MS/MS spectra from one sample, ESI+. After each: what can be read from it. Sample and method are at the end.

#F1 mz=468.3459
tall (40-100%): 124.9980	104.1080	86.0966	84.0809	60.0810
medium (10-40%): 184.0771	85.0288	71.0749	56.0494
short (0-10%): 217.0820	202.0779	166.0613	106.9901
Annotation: Ion formula C23H51NO6P+; adduct and structure open. Class: Glycerophospholipids. (p = 1.00). RT 2.1 min.
Annotated peaks: 217.0820 = C6H18O6P+; 166.0613 = C5H13NO3P+; 86.0966 = C5H12N+; 85.0288 = C4H5O2+; 84.0809 = C5H10N+; 60.0810 = C3H10N+; 56.0494 = C3H6N+

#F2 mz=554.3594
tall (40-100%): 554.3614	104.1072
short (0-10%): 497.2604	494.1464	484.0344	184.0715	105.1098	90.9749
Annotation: Tentative composition C30H53NO6P+. Class: Glycerophospholipids. This scan alone may not settle the call. (p = 0.78). RT 2.1 min.
Annotated peaks: 554.3614 = C30H53NO6P+ (precursor); 104.1072 = C5H14NO+

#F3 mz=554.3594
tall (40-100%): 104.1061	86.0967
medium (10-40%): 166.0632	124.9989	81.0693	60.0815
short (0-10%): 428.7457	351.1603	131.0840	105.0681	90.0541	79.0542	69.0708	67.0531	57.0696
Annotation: Tentative composition C30H53NO6P+. Class: Glycerophospholipids. (p = 0.79). RT 2.1 min.
Annotated peaks: 166.0632 = C5H13NO3P+; 124.9989 = C2H6O4P+; 104.1061 = C5H14NO+; 90.0541 = C3H8NO2+; 86.0967 = C5H12N+; 81.0693 = C6H9+; 79.0542 = C6H7+; 67.0531 = C5H7+; 60.0815 = C3H10N+; 57.0696 = C4H9+

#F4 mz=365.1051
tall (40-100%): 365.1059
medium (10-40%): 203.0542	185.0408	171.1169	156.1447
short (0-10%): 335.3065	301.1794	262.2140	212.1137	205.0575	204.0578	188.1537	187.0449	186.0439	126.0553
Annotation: Likely formula C12H22O11 ([M+Na]+, ion C12H22NaO11+). RT 2.1 min.

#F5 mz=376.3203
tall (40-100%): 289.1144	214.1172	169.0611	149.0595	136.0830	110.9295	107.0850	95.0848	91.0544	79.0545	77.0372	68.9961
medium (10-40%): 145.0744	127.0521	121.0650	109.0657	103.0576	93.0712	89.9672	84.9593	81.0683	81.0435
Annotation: Tentative composition C24H42NO2+. RT 2.1 min.

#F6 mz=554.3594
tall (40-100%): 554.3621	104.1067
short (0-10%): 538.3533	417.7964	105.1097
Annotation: A weak lead: LPC 22:4, C30H54NO7P, [M+H-H2O]+. (p = 0.58). RT 2.1 min.
Annotated peaks: 554.3621 = C30H53NO6P+ (precursor); 104.1067 = C5H14NO+

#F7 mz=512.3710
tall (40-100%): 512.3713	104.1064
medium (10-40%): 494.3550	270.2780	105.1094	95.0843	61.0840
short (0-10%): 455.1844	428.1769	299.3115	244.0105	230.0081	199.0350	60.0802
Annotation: Likely formula C25H54NO7P ([M+H]+, ion C25H55NO7P+). Class: Glycerophospholipids. (p = 0.74). RT 2.1 min.
Ranked candidates for C25H54NO7P [M+H]+: 1-O-(2-methoxyhexadecyl)-glycerol-3-phosphocholine, CCCCCCCCCCCCCCC(COCC(O)COP(=O)([O-])OCC[N+](C)(C)C)OC: 30%; CCCCCCCCCCCCCCC(O)COCC(COP(=O)([O-])OCC[N+](C)(C)C)OC: 26%; CCCCCCCCCCCCCCCC(C)(O)OCC(O)COP(=O)([O-])OCC[N+](C)(C)C: 14%; CCCCCCCCCCCCCCCCCOCC(COP(=O)([O-])OCC[N+](C)(C)C)OO: 6%; something else: 24%
Annotated peaks: 512.3713 = C25H55NO7P+ (precursor); 270.2780 = C17H36NO+; 199.0350 = C5H12O6P+; 104.1064 = C5H14NO+; 95.0843 = C7H11+; 60.0802 = C3H10N+

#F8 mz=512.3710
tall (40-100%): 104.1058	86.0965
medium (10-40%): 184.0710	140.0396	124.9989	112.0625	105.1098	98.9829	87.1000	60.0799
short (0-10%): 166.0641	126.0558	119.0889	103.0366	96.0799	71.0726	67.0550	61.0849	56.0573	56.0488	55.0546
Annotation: Likely formula C25H54NO7P ([M+H]+, ion C25H55NO7P+). Class: Glycerophospholipids. (p = 0.89). RT 2.1 min.
Ranked candidates for C25H54NO7P [M+H]+: 1-O-(2-methoxyhexadecyl)-glycerol-3-phosphocholine, CCCCCCCCCCCCCCC(COCC(O)COP(=O)([O-])OCC[N+](C)(C)C)OC: 30%; something else: 70%
Annotated peaks: 124.9989 = C2H6O4P+; 104.1058 = C5H14NO+; 98.9829 = H4O4P+; 96.0799 = C6H10N+; 86.0965 = C5H12N+; 67.0550 = C5H7+; 60.0799 = C3H10N+; 56.0488 = C3H6N+; 55.0546 = C4H7+

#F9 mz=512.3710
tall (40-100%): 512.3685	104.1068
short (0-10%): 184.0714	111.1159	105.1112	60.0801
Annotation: Likely formula C25H54NO7P ([M+H]+, ion C25H55NO7P+). Class: Glycerophospholipids. (p = 0.81). RT 2.2 min.
Ranked candidates for C25H54NO7P [M+H]+: 1-O-(2-methoxyhexadecyl)-glycerol-3-phosphocholine, CCCCCCCCCCCCCCC(COCC(O)COP(=O)([O-])OCC[N+](C)(C)C)OC: 43%; something else: 57%
Annotated peaks: 512.3685 = C25H55NO7P+ (precursor); 111.1159 = C8H15+; 104.1068 = C5H14NO+; 60.0801 = C3H10N+

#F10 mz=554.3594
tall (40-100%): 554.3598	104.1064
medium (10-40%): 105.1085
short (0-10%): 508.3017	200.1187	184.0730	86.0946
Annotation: Tentative composition C30H53NO6P+. Class: Glycerophospholipids. (p = 0.79). RT 2.2 min.
Annotated peaks: 554.3598 = C30H53NO6P+ (precursor); 184.0730 = C5H15NO4P+; 104.1064 = C5H14NO+

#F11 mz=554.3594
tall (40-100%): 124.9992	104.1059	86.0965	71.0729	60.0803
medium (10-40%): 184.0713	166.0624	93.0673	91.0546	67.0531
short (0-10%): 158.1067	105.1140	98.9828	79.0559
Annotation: Tentative composition C30H53NO6P+. Class: Glycerophospholipids. (p = 0.79). RT 2.2 min.
Annotated peaks: 166.0624 = C5H13NO3P+; 124.9992 = C2H6O4P+; 104.1059 = C5H14NO+; 91.0546 = C7H7+; 86.0965 = C5H12N+; 67.0531 = C5H7+; 60.0803 = C3H10N+

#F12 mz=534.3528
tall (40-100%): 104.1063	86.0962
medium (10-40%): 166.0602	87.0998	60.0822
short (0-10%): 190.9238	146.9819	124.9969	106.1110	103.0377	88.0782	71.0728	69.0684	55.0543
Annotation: Likely formula C25H54NO7P ([M+Na]+, ion C25H54NNaO7P+). (p = 0.88). RT 2.2 min.
Ranked candidates for C25H54NO7P [M+Na]+: 1-O-(2-methoxyhexadecyl)-glycerol-3-phosphocholine, CCCCCCCCCCCCCCC(COCC(O)COP(=O)([O-])OCC[N+](C)(C)C)OC: 48%; CCCCCCCCCCCCCCC(O)COCC(COP(=O)([O-])OCC[N+](C)(C)C)OC: 5%; CCCCCCCCCCCCCCCC(C)(O)OCC(O)COP(=O)([O-])OCC[N+](C)(C)C: 3%; something else: 44%
Annotated peaks: 146.9819 = C2H5NaO4P+; 104.1063 = C5H14NO+; 103.0377 = C4H7O3+; 86.0962 = C5H12N+; 55.0543 = C4H7+

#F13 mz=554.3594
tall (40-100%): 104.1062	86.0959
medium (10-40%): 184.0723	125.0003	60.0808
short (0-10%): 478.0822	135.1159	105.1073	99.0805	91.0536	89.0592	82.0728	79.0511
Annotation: Tentative composition C30H53NO6P+. Class: Glycerophospholipids. (p = 0.79). RT 2.2 min.
Annotated peaks: 184.0723 = C5H15NO4P+; 135.1159 = C10H15+; 125.0003 = C2H6O4P+; 104.1062 = C5H14NO+; 99.0805 = C6H11O+; 91.0536 = C7H7+; 86.0959 = C5H12N+; 60.0808 = C3H10N+

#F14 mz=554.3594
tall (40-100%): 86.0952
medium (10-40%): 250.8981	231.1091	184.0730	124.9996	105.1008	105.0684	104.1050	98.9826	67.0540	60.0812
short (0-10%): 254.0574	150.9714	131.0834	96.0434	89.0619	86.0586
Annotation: Tentative composition C30H53NO6P+. This scan alone may not settle the call. (p = 0.78). RT 2.2 min.
Annotated peaks: 254.0574 = C11H13NO4P+; 184.0730 = C5H15NO4P+; 124.9996 = C2H6O4P+; 96.0434 = C5H6NO+; 86.0952 = C5H12N+; 67.0540 = C5H7+; 60.0812 = C3H10N+

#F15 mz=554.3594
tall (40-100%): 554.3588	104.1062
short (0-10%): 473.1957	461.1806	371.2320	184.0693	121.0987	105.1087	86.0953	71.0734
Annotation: Tentative composition C30H53NO6P+. This scan alone may not settle the call. (p = 0.78). RT 2.2 min.
Annotated peaks: 554.3588 = C30H53NO6P+ (precursor); 371.2320 = C20H36O4P+; 104.1062 = C5H14NO+; 86.0953 = C5H12N+

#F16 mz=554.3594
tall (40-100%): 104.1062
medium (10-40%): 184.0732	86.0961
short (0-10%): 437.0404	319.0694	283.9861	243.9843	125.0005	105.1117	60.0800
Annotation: Tentative composition C30H53NO6P+. Class: Glycerophospholipids. (p = 0.79). RT 2.2 min.
Annotated peaks: 184.0732 = C5H15NO4P+; 104.1062 = C5H14NO+; 86.0961 = C5H12N+; 60.0800 = C3H10N+

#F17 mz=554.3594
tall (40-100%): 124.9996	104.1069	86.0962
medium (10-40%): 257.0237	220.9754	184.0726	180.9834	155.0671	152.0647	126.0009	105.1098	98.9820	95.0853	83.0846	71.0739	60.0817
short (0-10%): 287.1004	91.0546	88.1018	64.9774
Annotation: Tentative composition C30H53NO6P+. Class: Glycerophospholipids. (p = 0.79). RT 2.2 min.
Annotated peaks: 184.0726 = C5H15NO4P+; 124.9996 = C2H6O4P+; 104.1069 = C5H14NO+; 95.0853 = C7H11+; 91.0546 = C7H7+; 86.0962 = C5H12N+; 83.0846 = C6H11+

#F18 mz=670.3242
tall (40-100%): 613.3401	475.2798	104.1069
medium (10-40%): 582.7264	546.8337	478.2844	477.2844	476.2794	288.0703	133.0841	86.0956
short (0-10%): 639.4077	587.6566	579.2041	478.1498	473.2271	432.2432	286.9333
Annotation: Low-mass fragments fit 104.1069 C5H14NO+, 86.0956 C5H12N+. Commonly read as 104.1069 (choline), 86.0956 (leucine or isoleucine immonium), though other structures fit. RT 2.2 min.

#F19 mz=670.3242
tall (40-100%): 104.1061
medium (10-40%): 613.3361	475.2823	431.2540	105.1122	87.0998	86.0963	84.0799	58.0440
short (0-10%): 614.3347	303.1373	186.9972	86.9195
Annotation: Low-mass fragments fit 104.1061 C5H14NO+, 86.0963 C5H12N+, 84.0799 C5H10N+. Commonly read as 104.1061 (choline), 84.0799 (lysine or pipecolate immonium), though other structures fit. RT 2.2 min.

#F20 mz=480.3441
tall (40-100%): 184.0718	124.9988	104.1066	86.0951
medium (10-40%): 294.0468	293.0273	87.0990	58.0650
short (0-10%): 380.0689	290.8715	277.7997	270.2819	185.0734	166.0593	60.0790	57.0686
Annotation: Probably LPC O-16:1, C24H50NO6P, as [M+H]+. This scan alone may not settle the call. (p = 0.70). RT 2.2 min.
Annotated peaks: 184.0718 = C5H15NO4P+; 124.9988 = C2H6O4P+; 104.1066 = C5H14NO+; 58.0650 = C3H8N+

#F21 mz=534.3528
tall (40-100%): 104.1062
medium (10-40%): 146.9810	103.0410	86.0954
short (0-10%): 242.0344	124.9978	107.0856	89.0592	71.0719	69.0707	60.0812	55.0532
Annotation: Likely formula C25H54NO7P ([M+Na]+, ion C25H54NNaO7P+). Class: Glycerophospholipids. (p = 0.89). RT 2.3 min.
Ranked candidates for C25H54NO7P [M+Na]+: 1-O-(2-methoxyhexadecyl)-glycerol-3-phosphocholine, CCCCCCCCCCCCCCC(COCC(O)COP(=O)([O-])OCC[N+](C)(C)C)OC: 48%; CCCCCCCCCCCCCCC(O)COCC(COP(=O)([O-])OCC[N+](C)(C)C)OC: 5%; CCCCCCCCCCCCCCCC(C)(O)OCC(O)COP(=O)([O-])OCC[N+](C)(C)C: 3%; something else: 44%
Annotated peaks: 146.9810 = C2H5NaO4P+; 107.0856 = C8H11+; 104.1062 = C5H14NO+; 103.0410 = C7H5N+•; 86.0954 = C5H12N+; 60.0812 = C3H10N+; 55.0532 = C4H7+

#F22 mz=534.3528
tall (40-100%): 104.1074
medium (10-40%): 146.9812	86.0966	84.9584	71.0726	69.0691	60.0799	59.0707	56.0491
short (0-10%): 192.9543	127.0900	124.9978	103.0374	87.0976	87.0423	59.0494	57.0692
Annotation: Likely formula C25H54NO7P ([M+Na]+, ion C25H54NNaO7P+). Class: Glycerophospholipids. (p = 0.88). RT 2.3 min.
Ranked candidates for C25H54NO7P [M+Na]+: 1-O-(2-methoxyhexadecyl)-glycerol-3-phosphocholine, CCCCCCCCCCCCCCC(COCC(O)COP(=O)([O-])OCC[N+](C)(C)C)OC: 48%; CCCCCCCCCCCCCCC(O)COCC(COP(=O)([O-])OCC[N+](C)(C)C)OC: 5%; CCCCCCCCCCCCCCCC(C)(O)OCC(O)COP(=O)([O-])OCC[N+](C)(C)C: 3%; something else: 44%
Annotated peaks: 146.9812 = C2H5NaO4P+; 104.1074 = C5H14NO+; 86.0966 = C5H12N+; 69.0691 = C5H9+; 60.0799 = C3H10N+; 59.0494 = C3H7O+; 57.0692 = C4H9+; 56.0491 = C3H6N+

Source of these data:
Sample origin: Tunicata
Mass spectrometer: 6545 Q-TOF LC/MS
Preparation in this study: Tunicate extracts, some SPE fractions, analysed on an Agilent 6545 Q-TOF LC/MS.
Material: tunicate
Method: Agilent 6545 Q-TOF LC/MS
Study: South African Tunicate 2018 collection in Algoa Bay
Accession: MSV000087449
